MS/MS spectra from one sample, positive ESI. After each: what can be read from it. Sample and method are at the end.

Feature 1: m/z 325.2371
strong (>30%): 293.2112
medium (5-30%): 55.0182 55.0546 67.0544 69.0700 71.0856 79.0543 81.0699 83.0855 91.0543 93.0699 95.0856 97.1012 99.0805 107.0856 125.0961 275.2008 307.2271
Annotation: Fragment formulas: 307.2271 C19H31O3+, 293.2112 C18H29O3+, 81.0699 C6H9+, 71.0856 C5H11+, 67.0544 C5H7+, 55.0546 C4H7+. Tentatively the lipid FA 18:3;O2 methyl ester (C19H32O4, [M+H]+). Confidence 0.63. Retention 187 s.

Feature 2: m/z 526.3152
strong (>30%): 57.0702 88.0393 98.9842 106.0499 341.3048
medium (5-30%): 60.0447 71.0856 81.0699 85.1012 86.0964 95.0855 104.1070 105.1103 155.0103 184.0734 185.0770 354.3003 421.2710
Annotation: Main product ions: 341.3048 C21H41O3+, 106.0499 C3H8NO3+, 98.9842 H4O4P+, 88.0393 C3H6NO2+. Tentatively the lipid LPS 18:0 (C24H48NO9P, [M+H]+). Confidence 0.68. Retention 188 s.

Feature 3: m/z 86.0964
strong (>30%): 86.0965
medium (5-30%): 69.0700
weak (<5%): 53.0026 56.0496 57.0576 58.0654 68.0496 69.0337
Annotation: Assigned ions: 69.0700 C5H9+, 58.0654 C3H8N+, 56.0496 C3H6N+. Ion C5H12N+, likely [M+H]+ of C5H11N; structure open. Confidence 0.80. Retention 191 s.
Ranked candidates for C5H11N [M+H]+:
  0.05 pentan-2-imine, CCCC(C)=N
  0.05 Piperidine, C1CCNCC1
  0.90 not listed

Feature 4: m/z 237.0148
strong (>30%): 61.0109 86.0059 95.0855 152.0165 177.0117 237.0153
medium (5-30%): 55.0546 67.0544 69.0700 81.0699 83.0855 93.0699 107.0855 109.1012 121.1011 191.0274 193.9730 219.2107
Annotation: Assigned ions: 177.0117 C8H5N2OS+, 152.0165 C7H6NOS+. Tentatively 2-(4,5-dihydro-1,3-thiazol-2-yl)-1,3-benzothiazol-6-ol, Oc1ccc2nc(C3=NCCS3)sc2c1 (C10H8N2OS2, [M+H]+). Confidence 0.51. Retention 178 s.
Ranked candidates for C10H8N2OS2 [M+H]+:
  0.51 2-(4,5-dihydro-1,3-thiazol-2-yl)-1,3-benzothiazol-6-ol, Oc1ccc2nc(C3=NCCS3)sc2c1
  0.04 2-(4,5-dihydro-1,3-thiazol-2-yl)-1,2-benzothiazol-3-one, O=c1c2ccccc2sn1C1=NCCS1
  0.04 2-(4,5-dihydro-1,3-thiazol-2-yl)-1,3-benzothiazol-4-ol, Oc1cccc2sc(C3=NCCS3)nc12
  0.41 not listed

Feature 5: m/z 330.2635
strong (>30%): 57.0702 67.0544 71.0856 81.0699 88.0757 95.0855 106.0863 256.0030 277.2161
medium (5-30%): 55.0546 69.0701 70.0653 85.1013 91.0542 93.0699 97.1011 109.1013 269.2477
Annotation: Main product ions: 106.0863 C4H12NO2+, 88.0757 C4H10NO+, 71.0856 C5H11+, 57.0702 C4H9+. Tentative composition C18H36NO4+. Confidence 0.84. Retention 181 s.

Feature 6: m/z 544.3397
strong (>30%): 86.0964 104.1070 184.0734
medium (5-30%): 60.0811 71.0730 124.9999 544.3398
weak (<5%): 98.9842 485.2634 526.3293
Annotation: Main product ions: 184.0734 C5H15NO4P+, 104.1070 C5H14NO+, 86.0964 C5H12N+. Tentatively the lipid LPC 20:4 (C28H50NO7P, [M+H]+). Confidence 0.62. Retention 184 s.

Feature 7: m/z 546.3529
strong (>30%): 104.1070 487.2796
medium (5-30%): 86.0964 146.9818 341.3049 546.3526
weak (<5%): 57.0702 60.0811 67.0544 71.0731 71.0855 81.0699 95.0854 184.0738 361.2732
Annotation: Ion C26H54NNaO7P+, likely [M+Na]+ of C26H54NO7P; structure open. Class: Glycerophospholipids. Confidence 0.98. Retention 207 s.

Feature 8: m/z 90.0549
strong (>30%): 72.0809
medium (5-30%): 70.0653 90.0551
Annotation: Tentative composition C3H8NO2+. Much of the strong signal is not assigned to this ion. Retention 195 s.

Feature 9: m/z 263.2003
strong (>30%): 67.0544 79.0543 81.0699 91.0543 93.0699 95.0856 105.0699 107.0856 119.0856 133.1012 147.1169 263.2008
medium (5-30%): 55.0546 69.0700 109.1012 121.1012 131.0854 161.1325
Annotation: Fragments: 119.0856 C9H11+, 105.0699 C8H9+, 93.0699 C7H9+, 91.0543 C7H7+, 81.0699 C6H9+, 79.0543 C6H7+. Tentatively the lipid FA 17:3;O (C17H28O3, [M+H-H2O]+). Confidence 0.69. Retention 183 s.

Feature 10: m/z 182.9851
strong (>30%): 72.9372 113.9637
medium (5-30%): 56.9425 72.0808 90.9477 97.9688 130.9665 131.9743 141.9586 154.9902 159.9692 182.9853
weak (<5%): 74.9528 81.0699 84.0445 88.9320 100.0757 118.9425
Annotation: Likely inorganic or metal-containing ion. Confidence 0.80. Retention 198 s.

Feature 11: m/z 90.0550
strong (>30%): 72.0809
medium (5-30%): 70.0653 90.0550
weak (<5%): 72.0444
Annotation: Composition C3H8NO2+; not identified further. Much of the strong signal is not assigned to this ion. Retention 206 s.

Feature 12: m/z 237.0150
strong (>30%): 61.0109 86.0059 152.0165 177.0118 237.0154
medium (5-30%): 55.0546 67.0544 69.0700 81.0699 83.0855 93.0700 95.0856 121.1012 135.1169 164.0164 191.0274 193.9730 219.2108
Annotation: Peaks explained: 177.0118 C8H5N2OS+, 152.0165 C7H6NOS+, 61.0109 C2H5S+. Tentatively 2-(4,5-dihydro-1,3-thiazol-2-yl)-1,3-benzothiazol-6-ol, Oc1ccc2nc(C3=NCCS3)sc2c1 (C10H8N2OS2, [M+H]+). Confidence 0.52. Retention 193 s.
Ranked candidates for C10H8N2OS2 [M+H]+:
  0.52 2-(4,5-dihydro-1,3-thiazol-2-yl)-1,3-benzothiazol-6-ol, Oc1ccc2nc(C3=NCCS3)sc2c1
  0.04 2-(4,5-dihydro-1,3-thiazol-2-yl)-1,2-benzothiazol-3-one, O=c1c2ccccc2sn1C1=NCCS1
  0.04 2-(4,5-dihydro-1,3-thiazol-2-yl)-1,3-benzothiazol-4-ol, Oc1cccc2sc(C3=NCCS3)nc12
  0.40 not listed

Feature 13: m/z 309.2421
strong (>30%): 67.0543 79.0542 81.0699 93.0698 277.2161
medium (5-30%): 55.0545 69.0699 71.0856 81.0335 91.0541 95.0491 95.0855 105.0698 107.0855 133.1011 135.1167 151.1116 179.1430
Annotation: Tentatively the lipid FA 18:3;O methyl ester (C19H32O3, [M+H]+). Confidence 0.63. Retention 199 s.

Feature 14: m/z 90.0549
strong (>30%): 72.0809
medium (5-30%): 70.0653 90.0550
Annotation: Composition C3H8NO2+; not identified further. Much of the strong signal is not assigned to this ion. Retention 223 s.

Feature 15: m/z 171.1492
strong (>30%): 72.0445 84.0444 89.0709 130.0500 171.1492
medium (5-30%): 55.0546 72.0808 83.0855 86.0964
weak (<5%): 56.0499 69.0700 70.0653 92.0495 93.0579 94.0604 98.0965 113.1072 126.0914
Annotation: Fragment formulas: 89.0709 C3H9N2O+, 84.0444 C4H6NO+, 83.0855 C6H11+, 72.0445 C3H6NO+. Tentative composition C9H19N2O+. Confidence 0.57. Retention 209 s.

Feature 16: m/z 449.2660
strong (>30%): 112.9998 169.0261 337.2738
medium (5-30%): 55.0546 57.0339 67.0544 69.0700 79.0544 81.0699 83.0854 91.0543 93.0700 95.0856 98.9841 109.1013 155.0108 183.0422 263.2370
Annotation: Main product ions: 337.2738 C21H37O3+, 169.0261 C4H10O5P+, 112.9998 CH6O4P+. [M+H]+ of C22H41O7P; a weak lead is CCCCCC=CCC=CCCCCCCCC(=O)OCC(O)COP(=O)(O)OC or something close to it. Confidence 0.53. Retention 223 s.
Ranked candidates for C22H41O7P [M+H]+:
  0.53 CCCCCC=CCC=CCCCCCCCC(=O)OCC(O)COP(=O)(O)OC
  0.04 CCCCCC=CCC=CCCCCCCCC(=O)OC(CO)COP(=O)(O)OC (in silico)
  0.43 not listed

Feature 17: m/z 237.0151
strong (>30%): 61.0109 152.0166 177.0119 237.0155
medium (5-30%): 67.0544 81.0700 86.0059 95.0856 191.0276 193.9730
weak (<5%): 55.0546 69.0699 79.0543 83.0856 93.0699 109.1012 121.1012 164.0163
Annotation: Fragments: 177.0119 C8H5N2OS+, 152.0166 C7H6NOS+, 86.0059 C3H4NS+, 61.0109 C2H5S+. Tentatively 2-(4,5-dihydro-1,3-thiazol-2-yl)-1,3-benzothiazol-6-ol, Oc1ccc2nc(C3=NCCS3)sc2c1 (C10H8N2OS2, [M+H]+). Confidence 0.52. Retention 203 s.
Ranked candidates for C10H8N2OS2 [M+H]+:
  0.52 2-(4,5-dihydro-1,3-thiazol-2-yl)-1,3-benzothiazol-6-ol, Oc1ccc2nc(C3=NCCS3)sc2c1
  0.04 2-(4,5-dihydro-1,3-thiazol-2-yl)-1,2-benzothiazol-3-one, O=c1c2ccccc2sn1C1=NCCS1
  0.04 2-(4,5-dihydro-1,3-thiazol-2-yl)-1,3-benzothiazol-4-ol, Oc1cccc2sc(C3=NCCS3)nc12
  0.40 not listed

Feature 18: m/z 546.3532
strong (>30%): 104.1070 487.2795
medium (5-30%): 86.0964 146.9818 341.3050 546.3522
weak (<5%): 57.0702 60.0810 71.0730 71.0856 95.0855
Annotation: Assigned ions: 487.2795 C23H45NaO7P+, 146.9818 C2H5NaO4P+, 104.1070 C5H14NO+, 86.0964 C5H12N+. Ion C26H54NNaO7P+, likely [M+Na]+ of C26H54NO7P; structure open. Confidence 0.99. Retention 195 s.

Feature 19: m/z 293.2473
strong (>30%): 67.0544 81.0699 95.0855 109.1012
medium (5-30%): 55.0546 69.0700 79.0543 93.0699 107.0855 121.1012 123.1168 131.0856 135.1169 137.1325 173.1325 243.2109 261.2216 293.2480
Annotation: Fragments: 81.0699 C6H9+, 67.0544 C5H7+. Tentatively the lipid FA 18:3 methyl ester (C19H32O2, [M+H]+). Confidence 0.84. Retention 189 s.

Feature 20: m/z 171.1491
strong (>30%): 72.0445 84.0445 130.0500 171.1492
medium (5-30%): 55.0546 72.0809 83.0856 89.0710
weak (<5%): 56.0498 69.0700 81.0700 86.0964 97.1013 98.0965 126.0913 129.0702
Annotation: Main product ions: 89.0710 C3H9N2O+, 84.0445 C4H6NO+, 72.0445 C3H6NO+, 55.0546 C4H7+. Ion C9H19N2O+, likely [M+H]+ of C9H18N2O; structure open. Confidence 0.79. Retention 187 s.

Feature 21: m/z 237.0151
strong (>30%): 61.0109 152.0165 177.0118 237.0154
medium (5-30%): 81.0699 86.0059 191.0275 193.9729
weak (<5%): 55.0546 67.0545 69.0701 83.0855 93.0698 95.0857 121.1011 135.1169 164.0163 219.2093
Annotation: Fragments: 177.0118 C8H5N2OS+, 152.0165 C7H6NOS+, 86.0059 C3H4NS+, 61.0109 C2H5S+. Tentatively 2-(4,5-dihydro-1,3-thiazol-2-yl)-1,3-benzothiazol-6-ol, Oc1ccc2nc(C3=NCCS3)sc2c1 (C10H8N2OS2, [M+H]+). Confidence 0.52. Retention 214 s.
Ranked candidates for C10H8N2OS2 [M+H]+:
  0.52 2-(4,5-dihydro-1,3-thiazol-2-yl)-1,3-benzothiazol-6-ol, Oc1ccc2nc(C3=NCCS3)sc2c1
  0.04 2-(4,5-dihydro-1,3-thiazol-2-yl)-1,2-benzothiazol-3-one, O=c1c2ccccc2sn1C1=NCCS1
  0.04 2-(4,5-dihydro-1,3-thiazol-2-yl)-1,3-benzothiazol-4-ol, Oc1cccc2sc(C3=NCCS3)nc12
  0.40 not listed

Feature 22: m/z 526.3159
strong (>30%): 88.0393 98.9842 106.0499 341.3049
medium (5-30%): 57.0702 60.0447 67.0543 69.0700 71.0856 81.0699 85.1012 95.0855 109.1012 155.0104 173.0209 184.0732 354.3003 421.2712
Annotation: Tentatively the lipid LPS 18:0 (C24H48NO9P, [M+H]+). Confidence 0.70. Retention 210 s.

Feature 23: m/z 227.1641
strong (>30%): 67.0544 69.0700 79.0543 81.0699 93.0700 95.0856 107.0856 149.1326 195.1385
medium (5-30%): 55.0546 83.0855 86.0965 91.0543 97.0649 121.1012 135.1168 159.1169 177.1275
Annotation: Neutral losses: CH4O to 195.1385. By mass alone: 149.1326 C11H17+, 107.0856 C8H11+, 95.0856 C7H11+, 93.0700 C7H9+, 81.0699 C6H9+, 79.0543 C6H7+, 69.0700 C5H9+, 67.0544 C5H7+. Retention 181 s.

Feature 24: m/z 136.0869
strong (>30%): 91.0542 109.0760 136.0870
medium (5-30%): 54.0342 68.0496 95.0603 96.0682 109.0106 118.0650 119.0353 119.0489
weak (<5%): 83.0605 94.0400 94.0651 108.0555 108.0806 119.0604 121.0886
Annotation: Fragment formulas: 109.0760 C6H9N2+, 95.0603 C5H7N2+. Composition C7H10N3+; not identified further. Confidence 1.00. Retention 224 s.

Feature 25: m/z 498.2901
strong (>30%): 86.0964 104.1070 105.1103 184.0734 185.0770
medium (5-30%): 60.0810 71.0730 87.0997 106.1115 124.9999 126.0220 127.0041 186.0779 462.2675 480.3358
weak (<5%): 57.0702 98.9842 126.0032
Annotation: By mass alone: 104.1070 C5H14NO+, 86.0964 C5H12N+, 60.0810 C3H10N+. Retention 175 s.

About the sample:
Species: Mus musculus
MS platform: Q Exactive
Method: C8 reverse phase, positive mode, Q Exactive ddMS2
Treatment: uninfected control
Health: healthy
Material: small intestine tissue
Setting: ileum
Time: 89 days post infection
Distance from anus: 10 cm
Title: Mice GIMap Small-Intestine Positive
